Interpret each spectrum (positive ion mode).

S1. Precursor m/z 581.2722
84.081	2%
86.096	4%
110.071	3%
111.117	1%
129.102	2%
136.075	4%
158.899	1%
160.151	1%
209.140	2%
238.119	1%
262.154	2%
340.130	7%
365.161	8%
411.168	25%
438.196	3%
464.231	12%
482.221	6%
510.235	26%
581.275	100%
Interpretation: Low-mass fragments fit 129.102 C6H13N2O+, 111.117 C8H15+, 110.071 C5H8N3+, 86.096 C5H12N+, 84.081 C5H10N+. Retention 3.0 min.

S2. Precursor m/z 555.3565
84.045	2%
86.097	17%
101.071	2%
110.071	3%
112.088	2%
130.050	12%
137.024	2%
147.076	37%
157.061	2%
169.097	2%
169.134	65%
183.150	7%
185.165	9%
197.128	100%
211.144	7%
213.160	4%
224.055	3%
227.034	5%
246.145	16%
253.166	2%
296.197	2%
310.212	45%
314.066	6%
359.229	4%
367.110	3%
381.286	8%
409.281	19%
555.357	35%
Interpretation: Low-mass fragments fit 169.134 C9H17N2O+, 147.076 C5H11N2O3+, 130.050 C5H8NO3+, 86.097 C5H12N+. Retention 3.2 min.

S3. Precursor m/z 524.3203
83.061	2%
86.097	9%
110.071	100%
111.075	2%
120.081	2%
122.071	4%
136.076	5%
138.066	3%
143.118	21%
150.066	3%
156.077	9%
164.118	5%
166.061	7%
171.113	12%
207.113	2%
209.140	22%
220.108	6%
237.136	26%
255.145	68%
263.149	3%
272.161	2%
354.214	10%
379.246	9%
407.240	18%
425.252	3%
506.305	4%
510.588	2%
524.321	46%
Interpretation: Low-mass fragments fit 171.113 C8H15N2O2+, 156.077 C6H10N3O2+, 143.118 C7H15N2O+, 110.071 C5H8N3+, 86.097 C5H12N+. Retention 3.3 min.

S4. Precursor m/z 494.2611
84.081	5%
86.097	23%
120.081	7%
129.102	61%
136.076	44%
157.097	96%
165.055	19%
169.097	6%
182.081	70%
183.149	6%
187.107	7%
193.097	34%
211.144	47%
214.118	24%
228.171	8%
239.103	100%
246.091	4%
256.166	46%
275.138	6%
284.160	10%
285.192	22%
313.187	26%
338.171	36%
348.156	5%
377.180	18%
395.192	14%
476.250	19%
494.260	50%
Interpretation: Mass differences fit H2O to 476.250. Ranked ion formulas (unconfirmed): C23H36N5O7+ (92% of fragment height). If right, neutral C23H35N5O7, [M+H]+. Under C23H36N5O7+: fragments: 476.250 C23H34N5O6+, 395.192 C18H27N4O6+, 348.156 C17H22N3O5+, 338.171 C16H24N3O5+, 313.187 C14H25N4O4+, 285.192 C13H25N4O3+, 284.160 C13H22N3O4+, 256.166 C12H22N3O3+, 246.091 C17H12NO+, 239.103 C11H15N2O4+, 228.171 C11H22N3O2+, 214.118 C9H16N3O3+, 211.144 C11H19N2O2+, 193.097 C10H13N2O2+, 183.149 C10H19N2O+, 182.081 C9H12NO3+, 169.097 C8H13N2O2+, 165.055 C9H9O3+, 157.097 C7H13N2O2+, 136.076 C8H10NO+, 129.102 C6H13N2O+, 120.081 C8H10N+, 86.097 C5H12N+, 84.081 C5H10N+. Retention 3.3 min.

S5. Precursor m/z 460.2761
86.097	100% "C5H12N+"
129.102	4%
142.122	4%
143.118	12% "C7H15N2O+"
157.097	6% "C7H13N2O2+"
157.134	12% "C8H17N2O+"
159.076	10% "C6H11N2O3+"
159.092	7% "C10H11N2+"
171.113	19% "C8H15N2O2+"
173.092	4%
185.128	14% "C9H17N2O2+"
187.144	9% "C9H19N2O2+"
191.102	11% "C7H15N2O4+"
197.128	5% "C10H17N2O2+"
212.103	4%
215.139	10% "C10H19N2O3+"
230.115	8%
242.150	4%
245.092	11% "C13H13N2O3+"
254.150	10% "C12H20N3O3+"
258.146	9% "C11H20N3O4+"
262.119	4%
272.160	9% "C12H22N3O4+"
276.155	5% "C11H22N3O5+"
343.198	5% "C15H27N4O5+"
357.249	4%
442.268	5%
460.276	5% "C20H38N5O7+ (precursor)"
Interpretation: Likely formula C20H37N5O7 ([M+H]+, ion C20H38N5O7+). A better scan would help confirm this. Retention 3.2 min.

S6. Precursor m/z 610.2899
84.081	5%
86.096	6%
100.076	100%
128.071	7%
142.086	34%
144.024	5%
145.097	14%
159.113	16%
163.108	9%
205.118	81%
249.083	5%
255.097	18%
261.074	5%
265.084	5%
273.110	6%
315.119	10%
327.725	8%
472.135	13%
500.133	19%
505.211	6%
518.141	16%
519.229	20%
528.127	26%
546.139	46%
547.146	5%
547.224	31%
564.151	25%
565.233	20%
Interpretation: Mass differences fit C2H7N to 565.233. Low-mass fragments fit 163.108 C6H15N2O3+, 159.113 C7H15N2O2+, 145.097 C6H13N2O2+, 142.086 C7H12NO2+, 128.071 C6H10NO2+, 100.076 C5H10NO+, 86.096 C5H12N+. Retention 3.1 min.

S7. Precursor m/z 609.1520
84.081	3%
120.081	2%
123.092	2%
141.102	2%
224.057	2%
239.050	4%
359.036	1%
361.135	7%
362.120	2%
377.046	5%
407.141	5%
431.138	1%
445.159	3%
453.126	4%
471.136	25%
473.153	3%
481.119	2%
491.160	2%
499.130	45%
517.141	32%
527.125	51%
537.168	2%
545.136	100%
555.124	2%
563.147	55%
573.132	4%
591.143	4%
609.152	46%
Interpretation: Mass differences fit CH2O2 to 563.147, CH2O2 + H2O to 545.136. Ranked ion formulas (unconfirmed): C21H29N4O17+ (95% of fragment height). Retention 3.2 min.

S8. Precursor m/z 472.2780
86.096	38% "C5H12N+"
127.086	12% "C6H11N2O+"
129.102	10% "C6H13N2O+"
141.102	17% "C7H13N2O+"
143.082	10% "C6H11N2O2+"
143.118	11% "C7H15N2O+"
155.081	100% "C7H11N2O2+"
169.097	30% "C8H13N2O2+"
169.133	22% "C9H17N2O+"
171.113	28% "C8H15N2O2+"
183.150	15% "C10H19N2O+"
197.129	16% "C10H17N2O2+"
199.108	32% "C9H15N2O3+"
211.145	10% "C11H19N2O2+"
226.155	10% "C11H20N3O2+"
240.134	16% "C11H18N3O3+"
240.170	9% "C12H22N3O2+"
252.134	11% "C12H18N3O3+"
254.150	37% "C12H20N3O3+"
268.165	28% "C13H22N3O3+"
270.145	29% "C12H20N3O4+"
339.239	30% "C17H31N4O3+"
341.181	21% "C15H25N4O5+"
359.192	32% "C15H27N4O6+"
367.234	18% "C18H31N4O4+"
371.229	10% "C17H31N4O5+"
373.208	21% "C16H29N4O6+"
472.277	86% "C21H38N5O7+ (precursor)"
Interpretation: Likely formula C21H37N5O7 ([M+H]+, ion C21H38N5O7+). Class: Polypeptides. Retention 3.1 min.

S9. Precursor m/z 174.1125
86.096	100% "C5H12N+"
128.107	52% "C7H14NO+"
132.102	19% "C6H14NO2+"
Interpretation: Tentatively N-acetyl-l-leucine, CC(=O)NC(CC(C)C)C(=O)O or a related isomer (C8H15NO3, [M+H]+). Class: Carboxylic acids and derivatives. Retention 3.1 min.
Chance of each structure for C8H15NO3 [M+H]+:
N-acetyl-l-leucine, CC(=O)NC(CC(C)C)C(=O)O (0.63)
N-Acetyl-allo-isoleucine, CCC(C)C(NC(C)=O)C(=O)O (0.06)
N-acetyl-d-norleucine, CCCCC(NC(C)=O)C(=O)O (0.06)
other (0.25)

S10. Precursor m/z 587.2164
86.096	7% "C5H12N+"
150.053	1%
175.118	1%
181.095	13% "C7H14N2NaO2+"
182.079	11% "C7H13NNaO3+"
201.123	4% "C9H17N2O3+"
210.074	3%
227.100	49% "C8H16N2NaO4+"
229.118	1%
251.100	8% "C10H16N2NaO4+"
253.166	1%
269.110	5% "C10H18N2NaO5+"
279.096	1%
311.121	5% "C12H20N2NaO6+"
337.101	5% "C13H18N2NaO7+"
339.116	2%
341.095	6% "C12H18N2NaO8+"
365.096	4% "C14H18N2NaO8+"
383.106	100% "C14H20N2NaO9+"
401.116	4%
472.324	1%
516.315	2%
587.217	37% "C22H36N4NaO13+ (precursor)"
Interpretation: [M+Na]+ of C22H36N4O13, probably Aerobactin, CC(=O)N(O)CCCCC(NC(=O)CC(O)(CC(=O)NC(CCCCN(O)C(C)=O)C(=O)O)C(=O)O)C(=O)O. Class: Carboxylic acids and derivatives. Retention 3.2 min.
Chance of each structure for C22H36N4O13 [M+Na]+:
Aerobactin, CC(=O)N(O)CCCCC(NC(=O)CC(O)(CC(=O)NC(CCCCN(O)C(C)=O)C(=O)O)C(=O)O)C(=O)O (0.74)
CC(=O)N(O)CCCCC(NC(=O)CC(O)(CC(=O)O)C(=O)NC(CCCCN(O)C(C)=O)C(=O)O)C(=O)O (in silico) (0.03)
other (0.23)

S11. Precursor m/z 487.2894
86.097	100% "C5H12N+"
129.066	3%
133.061	9% "C4H9N2O3+"
141.066	1%
143.118	1%
155.082	2%
169.061	3%
169.134	1%
171.113	2%
186.087	14% "C7H12N3O3+"
197.128	6% "C10H17N2O2+"
199.180	6% "C11H23N2O+"
214.156	1%
227.175	2%
229.118	2%
242.150	32% "C11H20N3O3+"
246.145	11% "C10H20N3O4+"
254.150	1%
271.177	1%
299.172	5% "C13H23N4O4+"
327.239	12% "C16H31N4O3+"
355.234	7% "C17H31N4O4+"
487.294	4%
Interpretation: Likely formula C21H38N6O7 ([M+H]+, ion C21H39N6O7+). Class: Polypeptides. Retention 3.2 min.

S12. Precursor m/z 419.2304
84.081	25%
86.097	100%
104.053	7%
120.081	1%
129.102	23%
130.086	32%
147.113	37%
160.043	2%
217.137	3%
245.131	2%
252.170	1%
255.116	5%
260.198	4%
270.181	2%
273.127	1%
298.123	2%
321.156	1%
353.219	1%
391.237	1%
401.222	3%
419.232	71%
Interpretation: Low-mass fragments fit 147.113 C6H15N2O2+, 130.086 C6H12NO2+, 129.102 C6H13N2O+, 86.097 C5H12N+, 84.081 C5H10N+. Retention 3.1 min.

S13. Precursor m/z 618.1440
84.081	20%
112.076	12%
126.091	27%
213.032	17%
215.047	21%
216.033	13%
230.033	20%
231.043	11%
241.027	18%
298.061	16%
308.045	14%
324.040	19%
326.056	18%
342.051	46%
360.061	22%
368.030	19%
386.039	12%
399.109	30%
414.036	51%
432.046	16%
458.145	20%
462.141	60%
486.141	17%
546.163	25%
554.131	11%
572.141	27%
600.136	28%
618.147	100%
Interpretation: Low-mass fragments fit 126.091 C7H12NO+, 112.076 C6H10NO+, 84.081 C5H10N+. Retention 3.1 min.

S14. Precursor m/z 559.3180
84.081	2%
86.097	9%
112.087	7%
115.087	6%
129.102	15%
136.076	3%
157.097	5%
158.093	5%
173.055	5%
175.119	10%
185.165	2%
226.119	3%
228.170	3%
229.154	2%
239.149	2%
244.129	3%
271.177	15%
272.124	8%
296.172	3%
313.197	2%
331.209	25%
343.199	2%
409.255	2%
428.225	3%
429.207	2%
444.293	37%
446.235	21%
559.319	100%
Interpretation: Low-mass fragments fit 173.055 C6H9N2O4+, 158.093 C6H12N3O2+, 157.097 C7H13N2O2+, 136.076 C8H10NO+, 129.102 C6H13N2O+, 115.087 C5H11N2O+, 112.087 C5H10N3+, 86.097 C5H12N+, 84.081 C5H10N+. Retention 3.3 min.

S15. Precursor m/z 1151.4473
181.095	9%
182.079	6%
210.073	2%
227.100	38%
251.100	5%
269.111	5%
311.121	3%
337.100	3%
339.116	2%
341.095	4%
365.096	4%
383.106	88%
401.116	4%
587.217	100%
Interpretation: The ion is C44H72N8NaO26+. Another ion of the same compound would help confirm this. Retention 3.1 min.

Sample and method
Organism or sample type: Escherichia coli
MS platform: Q Exactive
Preparation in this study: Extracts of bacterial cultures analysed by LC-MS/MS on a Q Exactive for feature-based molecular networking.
Strain: Nissle
Project: LC-MS viewer Example Data E. coli Nissel
Accession: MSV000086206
